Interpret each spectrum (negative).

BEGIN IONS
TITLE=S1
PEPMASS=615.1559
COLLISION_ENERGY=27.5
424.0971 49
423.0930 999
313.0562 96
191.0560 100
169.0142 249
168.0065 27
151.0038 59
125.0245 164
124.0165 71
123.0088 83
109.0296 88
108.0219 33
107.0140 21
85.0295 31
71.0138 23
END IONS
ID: Ion C26H31O17-, likely [M+HCOO]- of C25H30O15; structure open.
Peaks: 109.0296 C6H5O2-; 125.0245 C6H5O3-; 169.0142 C7H5O5-; 191.0560 C7H11O6-; 313.0562 C13H13O9-; 423.0930 C19H19O11-

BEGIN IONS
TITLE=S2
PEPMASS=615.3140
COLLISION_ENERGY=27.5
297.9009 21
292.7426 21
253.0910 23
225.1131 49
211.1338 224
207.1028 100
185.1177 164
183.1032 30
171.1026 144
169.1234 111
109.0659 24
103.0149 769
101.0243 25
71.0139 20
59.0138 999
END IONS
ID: Small ions: 171.1026 C9H15O3-, 169.1234 C10H17O2-, 59.0138 C2H3O2-. Candidate ion formulas, none certain: C29H47N2O12- (score 0.43, explains 91%).

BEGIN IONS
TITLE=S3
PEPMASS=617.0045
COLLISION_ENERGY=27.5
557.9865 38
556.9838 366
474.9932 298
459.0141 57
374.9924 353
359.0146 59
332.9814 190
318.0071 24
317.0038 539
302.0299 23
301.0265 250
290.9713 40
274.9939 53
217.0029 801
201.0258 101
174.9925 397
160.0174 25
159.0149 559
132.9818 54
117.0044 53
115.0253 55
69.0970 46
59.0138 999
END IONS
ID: Precursor loses C2H4O2 to 556.9838. Small ions: 59.0138 C2H3O2-.

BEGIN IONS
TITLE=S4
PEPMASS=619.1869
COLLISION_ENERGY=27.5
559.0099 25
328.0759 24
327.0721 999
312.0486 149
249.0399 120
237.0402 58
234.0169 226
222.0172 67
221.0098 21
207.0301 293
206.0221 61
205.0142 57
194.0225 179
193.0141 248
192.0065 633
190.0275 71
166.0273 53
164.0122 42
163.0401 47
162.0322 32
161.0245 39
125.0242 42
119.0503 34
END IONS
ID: Tentative composition C26H35O17-.
Peaks: 125.0242 C6H5O3-; 163.0401 C9H7O3-; 193.0141 C9H5O5-; 194.0225 C9H6O5-•; 207.0301 C10H7O5-; 234.0169 C11H6O6-•; 237.0402 C11H9O6-; 249.0399 C12H9O6-; 312.0486 C13H12O9-•; 327.0721 C14H15O9-

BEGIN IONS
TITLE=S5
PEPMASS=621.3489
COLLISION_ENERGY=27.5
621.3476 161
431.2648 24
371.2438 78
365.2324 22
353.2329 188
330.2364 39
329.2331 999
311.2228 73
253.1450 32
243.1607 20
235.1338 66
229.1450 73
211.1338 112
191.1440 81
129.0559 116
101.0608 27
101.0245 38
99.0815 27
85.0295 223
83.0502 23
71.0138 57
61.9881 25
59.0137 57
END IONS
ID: Ion C30H53O13-, likely [M-H]- of C30H54O13; structure open.
Peaks: 59.0137 C2H3O2-; 71.0138 C3H3O2-; 85.0295 C4H5O2-; 129.0559 C6H9O3-; 191.1440 C13H19O-; 211.1338 C12H19O3-; 229.1450 C12H21O4-; 235.1338 C14H19O3-; 311.2228 C18H31O4-; 329.2331 C18H33O5-; 353.2329 C20H33O5-; 371.2438 C20H35O6-; 621.3476 precursor

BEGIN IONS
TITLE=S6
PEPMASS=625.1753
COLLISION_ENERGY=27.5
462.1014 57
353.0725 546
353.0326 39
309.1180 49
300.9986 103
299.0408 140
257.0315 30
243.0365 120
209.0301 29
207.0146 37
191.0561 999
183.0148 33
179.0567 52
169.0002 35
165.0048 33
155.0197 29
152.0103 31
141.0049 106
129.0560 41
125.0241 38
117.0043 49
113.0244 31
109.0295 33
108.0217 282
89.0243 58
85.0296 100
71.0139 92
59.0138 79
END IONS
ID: Small ions: 89.0243 C3H5O3-, 85.0296 C4H5O2-, 71.0139 C3H3O2-, 59.0138 C2H3O2-.

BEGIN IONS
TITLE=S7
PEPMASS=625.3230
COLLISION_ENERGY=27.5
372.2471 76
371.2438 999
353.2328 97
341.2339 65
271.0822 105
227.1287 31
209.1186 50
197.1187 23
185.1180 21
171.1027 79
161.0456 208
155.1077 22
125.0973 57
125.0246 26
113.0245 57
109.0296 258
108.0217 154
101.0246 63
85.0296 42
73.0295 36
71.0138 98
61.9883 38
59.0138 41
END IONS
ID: Tentative composition C32H49O12-.
Peaks: 59.0138 C2H3O2-; 71.0138 C3H3O2-; 85.0296 C4H5O2-; 101.0246 C4H5O3-; 108.0217 C6H4O2-•; 109.0296 C6H5O2-; 113.0245 C5H5O3-; 125.0973 C8H13O-; 161.0456 C6H9O5-; 171.1027 C9H15O3-; 209.1186 C12H17O3-; 271.0822 C12H15O7-; 341.2339 C19H33O5-; 353.2328 C20H33O5-; 371.2438 C20H35O6-

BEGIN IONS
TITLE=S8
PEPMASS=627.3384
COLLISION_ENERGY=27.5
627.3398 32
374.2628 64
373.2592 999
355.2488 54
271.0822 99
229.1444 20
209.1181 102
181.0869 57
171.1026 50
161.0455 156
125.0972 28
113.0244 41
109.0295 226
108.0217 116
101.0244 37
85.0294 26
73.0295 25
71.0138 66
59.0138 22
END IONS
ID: Ion C32H51O12-, likely [M-H]- of C32H52O12; structure open.
Peaks: 71.0138 C3H3O2-; 108.0217 C6H4O2-•; 109.0295 C6H5O2-; 113.0244 C5H5O3-; 161.0455 C6H9O5-; 171.1026 C9H15O3-; 181.0869 C10H13O3-; 209.1181 C12H17O3-; 271.0822 C12H15O7-; 355.2488 C20H35O5-; 373.2592 C20H37O6-; 627.3398 precursor

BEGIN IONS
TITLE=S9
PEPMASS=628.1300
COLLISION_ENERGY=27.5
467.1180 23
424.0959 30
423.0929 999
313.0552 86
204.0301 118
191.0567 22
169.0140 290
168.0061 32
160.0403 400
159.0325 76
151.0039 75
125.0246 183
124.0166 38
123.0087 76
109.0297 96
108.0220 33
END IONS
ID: Small ions: 125.0246 C6H5O3-, 109.0297 C6H5O2-.

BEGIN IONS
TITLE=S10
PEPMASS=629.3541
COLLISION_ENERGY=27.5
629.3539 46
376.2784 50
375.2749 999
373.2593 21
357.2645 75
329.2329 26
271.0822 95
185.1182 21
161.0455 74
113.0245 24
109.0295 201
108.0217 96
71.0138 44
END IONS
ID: Tentative composition C32H53O12-.
Peaks: 71.0138 C3H3O2-; 109.0295 C6H5O2-; 161.0455 C6H9O5-; 271.0822 C12H15O7-; 357.2645 C20H37O5-; 375.2749 C20H39O6-; 629.3539 precursor

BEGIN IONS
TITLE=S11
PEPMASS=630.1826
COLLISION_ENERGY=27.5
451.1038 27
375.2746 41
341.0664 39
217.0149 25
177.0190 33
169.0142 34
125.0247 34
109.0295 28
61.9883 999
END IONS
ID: Candidate ion formulas, none certain: C30H32NO14- (score 0.89, explains 91%).

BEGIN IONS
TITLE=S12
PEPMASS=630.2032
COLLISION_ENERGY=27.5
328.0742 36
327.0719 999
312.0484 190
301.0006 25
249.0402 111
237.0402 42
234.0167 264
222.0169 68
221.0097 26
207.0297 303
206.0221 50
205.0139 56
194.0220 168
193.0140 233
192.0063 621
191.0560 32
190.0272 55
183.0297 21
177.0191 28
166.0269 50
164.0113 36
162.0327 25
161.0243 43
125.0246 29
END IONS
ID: Tentative composition C32H29F5N3O5-.
Peaks: 161.0243 C9H5O3-; 166.0269 C3H5FN3O4-; 193.0140 C9H5O5-; 207.0297 C10H7O5-

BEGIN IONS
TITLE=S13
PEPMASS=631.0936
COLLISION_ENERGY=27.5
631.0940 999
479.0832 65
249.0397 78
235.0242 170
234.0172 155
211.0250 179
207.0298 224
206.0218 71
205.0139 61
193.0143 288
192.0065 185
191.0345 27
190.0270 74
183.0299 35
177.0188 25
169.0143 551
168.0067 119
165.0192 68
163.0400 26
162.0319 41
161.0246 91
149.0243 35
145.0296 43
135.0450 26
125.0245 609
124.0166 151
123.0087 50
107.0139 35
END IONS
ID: Tentatively COc1c(O)cc2c(c1O)C1OC(COC(=O)c3cc(O)c(O)c(O)c3)C(O)C(OC(=O)c3cc(O)c(O)c(O)c3)C1OC2=O or a related isomer (C28H24O17, [M-H]-).
Peaks: 124.0166 C6H4O3-•; 125.0245 C6H5O3-; 135.0450 C8H7O2-; 145.0296 C9H5O2-; 149.0243 C8H5O3-; 161.0246 C9H5O3-; 163.0400 C9H7O3-; 165.0192 C8H5O4-; 168.0067 C7H4O5-•; 169.0143 C7H5O5-; 177.0188 C9H5O4-; 183.0299 C8H7O5-; 190.0270 C10H6O4-•; 191.0345 C10H7O4-; 193.0143 C9H5O5-; 206.0218 C10H6O5-•; 207.0298 C10H7O5-; 211.0250 C9H7O6-; 234.0172 C11H6O6-•; 235.0242 C11H7O6-; 249.0397 C12H9O6-; 479.0832 C21H19O13-; 631.0940 precursor

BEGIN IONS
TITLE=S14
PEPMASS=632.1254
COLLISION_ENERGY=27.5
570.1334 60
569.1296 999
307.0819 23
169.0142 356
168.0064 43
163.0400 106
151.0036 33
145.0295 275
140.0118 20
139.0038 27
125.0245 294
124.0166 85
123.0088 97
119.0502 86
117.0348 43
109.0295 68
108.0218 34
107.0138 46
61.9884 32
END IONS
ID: Tentative composition C28H26NO16-.
Peaks: 109.0295 C6H5O2-; 117.0348 C8H5O-; 119.0502 C8H7O-; 125.0245 C6H5O3-; 145.0295 C9H5O2-; 163.0400 C9H7O3-; 169.0142 C7H5O5-

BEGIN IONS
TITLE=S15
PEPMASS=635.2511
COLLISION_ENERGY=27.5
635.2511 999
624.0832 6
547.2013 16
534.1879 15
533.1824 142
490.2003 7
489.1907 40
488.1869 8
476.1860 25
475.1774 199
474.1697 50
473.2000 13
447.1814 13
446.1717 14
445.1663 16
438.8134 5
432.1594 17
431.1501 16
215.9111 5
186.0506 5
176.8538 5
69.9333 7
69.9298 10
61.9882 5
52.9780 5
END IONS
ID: Tentative composition C36H35N4O7-.
Peaks: 446.1717 C25H24N3O5-; 476.1860 C31H26NO4-; 488.1869 C32H26NO4-; 533.1824 C31H25N4O5-; 635.2511 precursor

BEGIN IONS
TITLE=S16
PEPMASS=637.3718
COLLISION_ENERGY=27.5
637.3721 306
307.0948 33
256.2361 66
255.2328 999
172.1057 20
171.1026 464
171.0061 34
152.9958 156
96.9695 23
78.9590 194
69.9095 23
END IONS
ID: Tentative composition C31H58O11P-.
Peaks: 78.9590 O3P-; 152.9958 C3H6O5P-; 171.1026 C9H15O3-; 255.2328 C16H31O2-; 637.3721 precursor

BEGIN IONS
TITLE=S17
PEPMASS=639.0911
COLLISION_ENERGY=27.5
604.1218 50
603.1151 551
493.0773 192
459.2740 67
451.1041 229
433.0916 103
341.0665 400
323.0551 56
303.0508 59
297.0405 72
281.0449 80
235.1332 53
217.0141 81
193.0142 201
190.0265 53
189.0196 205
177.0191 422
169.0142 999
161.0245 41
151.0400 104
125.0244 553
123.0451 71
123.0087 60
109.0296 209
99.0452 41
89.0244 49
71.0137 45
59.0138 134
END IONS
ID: Tentative composition C31H24ClO13-.
Peaks: 59.0138 C2H3O2-; 71.0137 C3H3O2-; 89.0244 C3H5O3-; 99.0452 C5H7O2-; 109.0296 C6H5O2-; 123.0451 C7H7O2-; 125.0244 C6H5O3-; 151.0400 C8H7O3-; 161.0245 C9H5O3-; 169.0142 C7H5O5-; 177.0191 C9H5O4-; 193.0142 C9H5O5-; 281.0449 C16H9O5-; 297.0405 C16H9O6-; 303.0508 C15H11O7-; 341.0665 C18H13O7-; 451.1041 C24H19O9-; 603.1151 C31H23O13- loss of HCl

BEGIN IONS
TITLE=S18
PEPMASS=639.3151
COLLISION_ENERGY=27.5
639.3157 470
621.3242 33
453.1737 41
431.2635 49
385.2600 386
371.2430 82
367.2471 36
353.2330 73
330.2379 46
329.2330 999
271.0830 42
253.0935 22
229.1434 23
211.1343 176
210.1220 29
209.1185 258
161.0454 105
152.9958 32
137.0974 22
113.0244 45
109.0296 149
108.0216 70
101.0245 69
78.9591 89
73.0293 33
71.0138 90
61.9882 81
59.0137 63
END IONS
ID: Small ions: 109.0296 C6H5O2-, 101.0245 C4H5O3-, 71.0138 C3H3O2-, 59.0137 C2H3O2-.

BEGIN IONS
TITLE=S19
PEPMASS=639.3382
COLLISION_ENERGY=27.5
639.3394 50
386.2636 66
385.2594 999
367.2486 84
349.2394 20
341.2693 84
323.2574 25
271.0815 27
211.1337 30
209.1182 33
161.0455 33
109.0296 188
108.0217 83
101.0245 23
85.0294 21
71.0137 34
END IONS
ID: Tentative composition C33H51O12-.
Peaks: 109.0296 C6H5O2-; 341.2693 C20H37O4-; 367.2486 C21H35O5-; 385.2594 C21H37O6-; 639.3394 precursor

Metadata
Organism listed for the study: Bergenia purpurascens
MS platform: Q Exactive
Dataset: Reference metabolome of Bergenia purpurascens, several tissues, redundant spectra removed
